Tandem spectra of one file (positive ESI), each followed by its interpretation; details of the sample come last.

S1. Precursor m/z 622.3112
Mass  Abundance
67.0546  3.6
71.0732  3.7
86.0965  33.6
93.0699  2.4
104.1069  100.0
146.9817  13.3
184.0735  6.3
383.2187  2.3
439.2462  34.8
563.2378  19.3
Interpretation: A weak lead: PC 22:5;O, C30H50NO9P, [M+Na]+. (p = 0.63). It comes off at 4.7 min.
Assigned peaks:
563.2378: C27H41NaO9P+ (loss of C3H9N)
146.9817: C2H5NaO4P+
104.1069: C5H14NO+
86.0965: C5H12N+

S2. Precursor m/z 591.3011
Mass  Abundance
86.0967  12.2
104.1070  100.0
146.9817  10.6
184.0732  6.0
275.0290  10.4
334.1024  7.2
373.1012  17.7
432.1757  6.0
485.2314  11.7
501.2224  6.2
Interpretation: Fragments with one fitting formula: 104.1070 C5H14NO+, 86.0967 C5H12N+. Often a marker: 104.1070 (choline); isomers are possible. Formula: undetermined. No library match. It comes off at 4.7 min.

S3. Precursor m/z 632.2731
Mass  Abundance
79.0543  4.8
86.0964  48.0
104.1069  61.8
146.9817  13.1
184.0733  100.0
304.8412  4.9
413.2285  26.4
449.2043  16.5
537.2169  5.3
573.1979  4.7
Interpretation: Fragments with one fitting formula: 104.1069 C5H14NO+, 86.0964 C5H12N+. Often a marker: 104.1069 (choline); isomers are possible. Formula: undetermined. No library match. It comes off at 4.5 min.

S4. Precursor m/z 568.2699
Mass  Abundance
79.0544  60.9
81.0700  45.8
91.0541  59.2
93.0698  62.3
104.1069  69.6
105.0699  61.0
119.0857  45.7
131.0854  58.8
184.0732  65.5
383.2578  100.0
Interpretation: Candidate ion formulas, none certain: C35H38NO6+ (score 0.60, explains 100%). Assuming C35H38NO6+: fragment formulas: 131.0854 C10H11+, 119.0857 C9H11+, 105.0699 C8H9+, 104.1069 C5H14NO+, 93.0698 C7H9+, 91.0541 C7H7+, 81.0700 C6H9+, 79.0544 C6H7+. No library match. It comes off at 4.9 min.

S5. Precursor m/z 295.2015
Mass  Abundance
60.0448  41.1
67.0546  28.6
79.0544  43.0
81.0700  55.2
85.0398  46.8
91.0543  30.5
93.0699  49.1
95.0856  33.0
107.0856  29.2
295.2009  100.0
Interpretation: Best ion formula, uncertain: C16H27N2O3+. (p = 0.80). It comes off at 4.6 min.
Candidates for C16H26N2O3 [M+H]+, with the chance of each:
CC1=CCC2CC1NC(=O)CCOCCC(=O)NC2(C)C, p=0.12
other, p=0.88
Assigned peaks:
295.2009: C16H27N2O3+ precursor
107.0856: C8H11+
95.0856: C7H11+
93.0699: C7H9+
91.0543: C7H7+
85.0398: C3H5N2O+
81.0700: C6H9+
79.0544: C6H7+
67.0546: C5H7+
60.0448: C2H6NO+

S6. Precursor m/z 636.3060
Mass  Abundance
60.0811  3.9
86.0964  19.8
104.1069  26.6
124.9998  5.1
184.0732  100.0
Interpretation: Fragments with one fitting formula: 104.1069 C5H14NO+, 86.0964 C5H12N+. Often a marker: 104.1069 (choline); isomers are possible. Formula: undetermined. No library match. It comes off at 4.6 min.

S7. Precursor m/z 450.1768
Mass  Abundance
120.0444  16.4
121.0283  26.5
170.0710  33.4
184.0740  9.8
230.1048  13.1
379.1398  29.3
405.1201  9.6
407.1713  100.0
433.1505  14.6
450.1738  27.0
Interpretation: Best ion formula, uncertain: C23H24N5O5+. (p = 0.68). It comes off at 4.8 min.
Assigned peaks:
450.1738: C23H24N5O5+ precursor
433.1505: C23H21N4O5+ (loss of NH3)
407.1713: C22H23N4O4+ (loss of HNCO)
405.1201: C21H17N4O5+ (loss of C2H7N)
379.1398: C20H19N4O4+ (loss of C3H5NO)
230.1048: C13H14N2O2+•
170.0710: C10H8N3+
121.0283: C7H5O2+
120.0444: C7H6NO+

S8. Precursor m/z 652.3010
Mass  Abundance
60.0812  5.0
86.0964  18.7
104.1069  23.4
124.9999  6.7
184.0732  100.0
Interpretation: Fragments with one fitting formula: 104.1069 C5H14NO+, 86.0964 C5H12N+. Often a marker: 104.1069 (choline); isomers are possible. Formula: undetermined. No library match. It comes off at 4.9 min.

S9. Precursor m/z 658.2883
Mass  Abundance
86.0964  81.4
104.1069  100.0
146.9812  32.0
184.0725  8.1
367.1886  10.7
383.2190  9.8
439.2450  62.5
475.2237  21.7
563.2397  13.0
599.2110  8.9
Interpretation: Fragments with one fitting formula: 104.1069 C5H14NO+, 86.0964 C5H12N+. Often a marker: 104.1069 (choline); isomers are possible. Formula: undetermined. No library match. It comes off at 4.8 min.

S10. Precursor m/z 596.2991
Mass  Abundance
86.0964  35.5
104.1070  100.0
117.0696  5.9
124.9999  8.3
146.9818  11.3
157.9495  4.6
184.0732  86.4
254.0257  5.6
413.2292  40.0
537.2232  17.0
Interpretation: Fragments with one fitting formula: 117.0696 C9H9+, 104.1070 C5H14NO+, 86.0964 C5H12N+. Often a marker: 104.1070 (choline); isomers are possible. Formula: undetermined. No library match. It comes off at 4.5 min.

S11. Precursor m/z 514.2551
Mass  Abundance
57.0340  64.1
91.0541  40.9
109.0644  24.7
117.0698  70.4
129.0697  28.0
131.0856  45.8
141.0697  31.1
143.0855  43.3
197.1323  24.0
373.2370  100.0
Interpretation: Precursor loses C2H8NO4P to 373.2370. Fragments with one fitting formula: 143.0855 C11H11+, 141.0697 C11H9+, 131.0856 C10H11+, 129.0697 C10H9+, 117.0698 C9H9+, 109.0644 C7H9O+, 91.0541 C7H7+, 57.0340 C3H5O+. Often a marker: 91.0541 (benzyl or tropylium); isomers are possible. Candidate ion formulas, none certain: C27H36N3O7+ (score 0.33, explains 100%); C25H41NO8P+ (score 0.14, explains 100%). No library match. It comes off at 4.8 min.

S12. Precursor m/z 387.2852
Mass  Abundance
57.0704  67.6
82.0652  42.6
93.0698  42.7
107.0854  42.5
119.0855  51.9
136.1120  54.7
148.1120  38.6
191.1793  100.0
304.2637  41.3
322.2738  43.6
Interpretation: Candidate ion formulas, none certain: C20H39N2O5+ (score 0.83, explains 100%). If right, neutral C20H38N2O5, [M+H]+. Assuming C20H39N2O5+: fragments: 191.1793 C14H23+, 148.1120 C10H14N+, 136.1120 C9H14N+, 119.0855 C9H11+, 107.0854 C8H11+, 93.0698 C7H9+, 82.0652 C5H8N+, 57.0704 C4H9+. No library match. It comes off at 4.8 min.

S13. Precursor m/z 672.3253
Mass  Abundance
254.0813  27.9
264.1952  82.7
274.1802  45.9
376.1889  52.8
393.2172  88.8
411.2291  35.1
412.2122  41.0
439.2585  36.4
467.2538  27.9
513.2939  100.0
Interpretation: Formula: undetermined. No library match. It comes off at 4.5 min.

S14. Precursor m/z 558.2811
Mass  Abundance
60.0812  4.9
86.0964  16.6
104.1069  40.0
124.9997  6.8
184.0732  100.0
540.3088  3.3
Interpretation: Fragments with one fitting formula: 104.1069 C5H14NO+, 86.0964 C5H12N+. Often a marker: 104.1069 (choline); isomers are possible. Candidate ion formulas, none certain: C27H45NO9P+ (score 0.21, explains 94%). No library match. It comes off at 4.9 min.

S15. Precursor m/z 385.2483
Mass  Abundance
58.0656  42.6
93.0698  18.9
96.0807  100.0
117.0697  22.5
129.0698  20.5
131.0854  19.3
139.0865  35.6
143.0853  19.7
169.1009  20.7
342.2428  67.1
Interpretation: Precursor loses HNCO to 342.2428. Candidate ion formulas, none certain: C23H33N2O3+ (score 0.86, explains 100%). If right, neutral C23H32N2O3, [M+H]+. Assuming C23H33N2O3+: fragments: 342.2428 C22H32NO2+, 169.1009 C13H13+, 143.0853 C11H11+, 139.0865 C7H11N2O+, 131.0854 C10H11+, 129.0698 C10H9+, 117.0697 C9H9+, 96.0807 C6H10N+, 93.0698 C7H9+, 58.0656 C3H8N+. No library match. It comes off at 4.9 min.

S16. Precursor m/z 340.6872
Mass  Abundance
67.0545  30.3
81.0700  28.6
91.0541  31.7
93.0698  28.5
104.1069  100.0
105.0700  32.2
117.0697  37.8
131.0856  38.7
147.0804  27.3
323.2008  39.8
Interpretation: Fragments with one fitting formula: 131.0856 C10H11+, 117.0697 C9H9+, 105.0700 C8H9+, 104.1069 C5H14NO+, 93.0698 C7H9+, 91.0541 C7H7+, 81.0700 C6H9+, 67.0545 C5H7+. Often a marker: 104.1069 (choline), 91.0541 (benzyl or tropylium); isomers are possible. Formula: undetermined. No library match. It comes off at 4.5 min.

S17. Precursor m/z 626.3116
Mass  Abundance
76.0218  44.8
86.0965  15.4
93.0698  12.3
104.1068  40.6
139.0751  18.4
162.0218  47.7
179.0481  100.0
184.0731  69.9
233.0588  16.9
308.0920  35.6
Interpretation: Fragments with one fitting formula: 104.1068 C5H14NO+, 93.0698 C7H9+, 86.0965 C5H12N+. Often a marker: 104.1068 (choline); isomers are possible. Formula: undetermined. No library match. It comes off at 4.6 min.

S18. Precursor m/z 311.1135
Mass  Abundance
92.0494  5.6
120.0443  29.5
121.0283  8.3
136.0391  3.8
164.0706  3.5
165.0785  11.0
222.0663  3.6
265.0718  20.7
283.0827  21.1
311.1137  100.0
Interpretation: Likely formula C16H14N4O3 ([M+H]+, ion C16H15N4O3+). (p = 0.84). It comes off at 5.0 min.
Assigned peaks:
311.1137: C16H15N4O3+ precursor
283.0827: C14H11N4O3+ (loss of C2H4)
265.0718: C14H9N4O2+ (loss of C2H6O)
222.0663: C13H8N3O+ (loss of C3H7NO2)
165.0785: C9H11NO2+•
164.0706: C9H10NO2+
136.0391: C7H6NO2+
121.0283: C7H5O2+
120.0443: C7H6NO+
92.0494: C6H6N+

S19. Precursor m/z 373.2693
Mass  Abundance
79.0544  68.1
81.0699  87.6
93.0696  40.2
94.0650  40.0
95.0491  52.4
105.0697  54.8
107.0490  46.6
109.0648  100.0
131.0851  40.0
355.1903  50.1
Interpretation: Best ion formula, uncertain: C19H37N2O5+. This ion alone may not settle the call. (p = 0.53). It comes off at 4.9 min.
Assigned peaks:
131.0851: C10H11+
109.0648: C7H9O+
107.0490: C7H7O+
105.0697: C8H9+
95.0491: C6H7O+
94.0650: C6H8N+
93.0696: C7H9+
81.0699: C6H9+
79.0544: C6H7+

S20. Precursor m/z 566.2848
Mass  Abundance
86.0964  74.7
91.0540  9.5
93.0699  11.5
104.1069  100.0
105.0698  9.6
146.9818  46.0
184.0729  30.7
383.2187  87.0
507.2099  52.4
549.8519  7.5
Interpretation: Precursor loses C3H9N to 507.2099. Fragments with one fitting formula: 105.0698 C8H9+, 104.1069 C5H14NO+, 93.0699 C7H9+, 91.0540 C7H7+, 86.0964 C5H12N+. Often a marker: 104.1069 (choline); isomers are possible. Candidate ion formulas, none certain: C27H46NNaO8P+ (score 0.13, explains 76%). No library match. It comes off at 4.7 min.

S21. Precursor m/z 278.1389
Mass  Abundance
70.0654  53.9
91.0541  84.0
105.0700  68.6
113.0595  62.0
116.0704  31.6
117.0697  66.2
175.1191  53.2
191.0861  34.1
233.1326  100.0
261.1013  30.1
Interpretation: Fragments with one fitting formula: 117.0697 C9H9+, 116.0704 C5H10NO2+, 113.0595 C6H9O2+, 105.0700 C8H9+, 91.0541 C7H7+, 70.0654 C4H8N+. Often a marker: 91.0541 (benzyl or tropylium), 70.0654 (proline immonium); isomers are possible. Formula: undetermined. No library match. It comes off at 4.6 min.

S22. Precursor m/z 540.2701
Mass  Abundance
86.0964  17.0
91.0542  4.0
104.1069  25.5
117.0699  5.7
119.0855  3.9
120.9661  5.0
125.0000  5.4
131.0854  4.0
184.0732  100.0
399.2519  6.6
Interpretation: Fragments with one fitting formula: 117.0699 C9H9+, 104.1069 C5H14NO+, 86.0964 C5H12N+. Often a marker: 104.1069 (choline); isomers are possible. Candidate ion formulas, none certain: C26H44ClNNaO7+ (score 0.09, explains 96%). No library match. It comes off at 5.1 min.

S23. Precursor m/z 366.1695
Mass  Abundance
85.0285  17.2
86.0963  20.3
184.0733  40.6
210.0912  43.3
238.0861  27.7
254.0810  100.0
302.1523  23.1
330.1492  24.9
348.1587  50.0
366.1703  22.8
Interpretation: Precursor loses H2O to 348.1587, 2 H2O to 330.1492, CH2O2 + H2O to 302.1523. Candidate ion formulas, none certain: C22H24NO4+ (score 0.90, explains 84%); C14H28N3O6S+ (score 0.10, explains 87%). If right, neutral C22H23NO4, [M+H]+. Assuming C22H24NO4+: peaks explained: 348.1587 C22H22NO3+, 330.1492 C22H20NO2+, 254.0810 C15H12NO3+, 238.0861 C15H12NO2+, 210.0912 C14H12NO+, 86.0963 C5H12N+, 85.0285 C4H5O2+. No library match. It comes off at 5.2 min.

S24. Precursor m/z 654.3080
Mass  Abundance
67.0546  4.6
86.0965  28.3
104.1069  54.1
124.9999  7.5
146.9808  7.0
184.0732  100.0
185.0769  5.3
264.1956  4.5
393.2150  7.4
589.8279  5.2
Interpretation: Fragments with one fitting formula: 104.1069 C5H14NO+, 86.0965 C5H12N+. Often a marker: 104.1069 (choline); isomers are possible. Formula: undetermined. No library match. It comes off at 4.6 min.

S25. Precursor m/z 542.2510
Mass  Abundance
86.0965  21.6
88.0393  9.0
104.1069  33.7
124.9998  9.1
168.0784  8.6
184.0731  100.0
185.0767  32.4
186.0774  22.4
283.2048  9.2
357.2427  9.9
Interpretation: Fragments with one fitting formula: 104.1069 C5H14NO+, 88.0393 C3H6NO2+, 86.0965 C5H12N+. Often a marker: 104.1069 (choline); isomers are possible. Formula: undetermined. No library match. It comes off at 4.8 min.

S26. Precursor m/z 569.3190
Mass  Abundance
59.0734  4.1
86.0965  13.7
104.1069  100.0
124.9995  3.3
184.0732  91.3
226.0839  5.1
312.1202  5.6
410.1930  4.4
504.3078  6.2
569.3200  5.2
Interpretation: Fragments with one fitting formula: 104.1069 C5H14NO+, 86.0965 C5H12N+. Often a marker: 104.1069 (choline); isomers are possible. Candidate ion formulas, none certain: C30H46N2NaO7+ (score 0.15, explains 98%); C25H50N2O10P+ (score 0.08, explains 98%). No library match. It comes off at 4.7 min.

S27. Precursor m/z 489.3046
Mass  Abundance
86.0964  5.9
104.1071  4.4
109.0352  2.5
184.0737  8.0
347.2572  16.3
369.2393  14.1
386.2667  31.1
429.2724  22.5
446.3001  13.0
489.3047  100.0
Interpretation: Precursor loses HNCO to 446.3001. Fragments with one fitting formula: 104.1071 C5H14NO+, 86.0964 C5H12N+. Candidate ion formulas, none certain: C24H42N4NaO5+ (score 0.08, explains 91%). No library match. It comes off at 5.0 min.

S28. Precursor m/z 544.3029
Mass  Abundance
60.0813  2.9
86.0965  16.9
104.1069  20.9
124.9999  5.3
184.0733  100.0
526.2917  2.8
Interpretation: Candidate ion formulas, none certain: C27H47NO8P+ (score 0.90, explains 100%). If right, neutral C27H46NO8P, [M+H]+. Assuming C27H47NO8P+: main product ions: 184.0733 C5H15NO4P+, 124.9999 C2H6O4P+, 104.1069 C5H14NO+, 86.0965 C5H12N+. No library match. It comes off at 4.6 min.

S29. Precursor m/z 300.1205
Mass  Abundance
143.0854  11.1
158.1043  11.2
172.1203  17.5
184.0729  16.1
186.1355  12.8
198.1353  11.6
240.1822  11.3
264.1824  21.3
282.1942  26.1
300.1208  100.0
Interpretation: Fragments with one fitting formula: 143.0854 C11H11+. Formula: undetermined. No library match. It comes off at 4.6 min.

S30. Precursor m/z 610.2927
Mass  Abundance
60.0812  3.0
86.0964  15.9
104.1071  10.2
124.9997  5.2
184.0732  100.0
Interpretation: Fragments with one fitting formula: 104.1071 C5H14NO+, 86.0964 C5H12N+. Candidate ion formulas, none certain: C34H45NO7P+ (score 0.32, explains 92%). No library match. It comes off at 4.5 min.

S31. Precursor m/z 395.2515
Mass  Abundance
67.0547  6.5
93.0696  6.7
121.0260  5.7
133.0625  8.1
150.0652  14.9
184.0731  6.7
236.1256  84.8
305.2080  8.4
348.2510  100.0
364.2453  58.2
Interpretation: Fragments with one fitting formula: 93.0696 C7H9+, 67.0547 C5H7+. Formula: undetermined. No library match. It comes off at 4.5 min.

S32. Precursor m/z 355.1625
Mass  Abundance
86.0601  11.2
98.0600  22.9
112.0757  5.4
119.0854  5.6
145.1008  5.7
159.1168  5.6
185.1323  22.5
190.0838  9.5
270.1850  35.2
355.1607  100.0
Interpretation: Fragments with one fitting formula: 159.1168 C12H15+, 145.1008 C11H13+, 119.0854 C9H11+, 112.0757 C6H10NO+, 98.0600 C5H8NO+, 86.0601 C4H8NO+. Formula: undetermined. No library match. It comes off at 4.9 min.

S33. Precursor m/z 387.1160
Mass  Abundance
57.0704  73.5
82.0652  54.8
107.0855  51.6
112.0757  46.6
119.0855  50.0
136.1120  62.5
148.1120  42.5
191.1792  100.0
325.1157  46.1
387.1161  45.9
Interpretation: Likely formula C17H20N2O7 ([M+Na]+, ion C17H20N2NaO7+). This ion alone may not settle the call. (p = 0.71). It comes off at 4.7 min.
Assigned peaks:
387.1161: C17H20N2NaO7+ precursor
325.1157: C16H18N2NaO4+ (loss of CH2O3)
148.1120: C10H14N+
136.1120: C9H14N+
119.0855: C9H11+
112.0757: C6H10NO+
107.0855: C8H11+
82.0652: C5H8N+
57.0704: C4H9+

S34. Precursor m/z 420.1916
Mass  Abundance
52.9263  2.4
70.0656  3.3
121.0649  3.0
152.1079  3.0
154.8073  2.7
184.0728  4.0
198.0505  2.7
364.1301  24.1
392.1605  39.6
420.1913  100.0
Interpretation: Best ion formula, uncertain: C24H26N3O4+. (p = 0.75). It comes off at 4.8 min.
Assigned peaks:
420.1913: C24H26N3O4+ precursor
392.1605: C22H22N3O4+ (loss of C2H4)
364.1301: C20H18N3O4+ (loss of C4H8)
198.0505: C7H8N3O4+
184.0728: C9H12O4+•
152.1079: C9H14NO+
121.0649: C8H9O+
70.0656: C4H8N+

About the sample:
Source given for the study: environmental samples
MS platform: Q Exactive
Sample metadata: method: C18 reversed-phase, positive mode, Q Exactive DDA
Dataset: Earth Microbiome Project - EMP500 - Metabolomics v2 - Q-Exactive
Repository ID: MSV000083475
